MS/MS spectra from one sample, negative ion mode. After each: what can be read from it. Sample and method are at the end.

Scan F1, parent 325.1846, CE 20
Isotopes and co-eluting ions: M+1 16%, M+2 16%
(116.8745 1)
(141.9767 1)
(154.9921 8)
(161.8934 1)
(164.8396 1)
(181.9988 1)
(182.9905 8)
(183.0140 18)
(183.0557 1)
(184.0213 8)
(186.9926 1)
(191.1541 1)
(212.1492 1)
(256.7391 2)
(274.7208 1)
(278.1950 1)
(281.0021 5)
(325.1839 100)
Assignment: Ion formula probably C18H29O3S-. Retention time: 436 s.

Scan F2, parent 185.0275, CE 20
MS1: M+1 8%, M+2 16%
(101.1103 5)
(121.0658 100) C8H9O- (loss of O2S)
(134.1061 3)
(171.2026 15)
(185.0257 44) C8H9O3S- precursor
Assignment: Ion formula probably C8H9O3S-. (p = 0.51). Retention time: 436 s.
Ranked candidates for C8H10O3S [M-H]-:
  4-ethylphenylsulfonic acid, CCc1ccc(S(=O)(=O)O)cc1, p=46%
  not listed, p=54%

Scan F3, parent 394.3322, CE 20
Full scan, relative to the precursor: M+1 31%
(112.9858 6)
(114.1022 2)
(130.0868 100) C6H12NO2-
(134.0728 27) C9H10O-•
(167.0036 16)
(195.0352 10)
(213.1314 3)
(216.1447 26)
(227.1517 2)
(241.1365 10)
(268.9698 19)
(271.0055 9)
(284.9922 13)
(313.1217 13)
(333.1432 8)
(374.9778 16)
(380.8732 9)
(394.3266 10)
Assignment: Tentatively the lipid FA 18:1 amide of leucine (C24H45NO3, [M-H]-). (p = 0.58). Retention time: 437 s.

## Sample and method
MS platform: Agilent 6560 Ion Mobility
Sample metadata: method: negative mode, DDA, reversed phase lipidomics; run type: pooled QC; material: Kidney; chromatography: Reversed phase; Thermo Hypersil GOLD aQ (100 x 2.1mm,1.9um)
Study: Hypertonic stress promotes intracellular lipid accumulation via glutamine anaplerosis
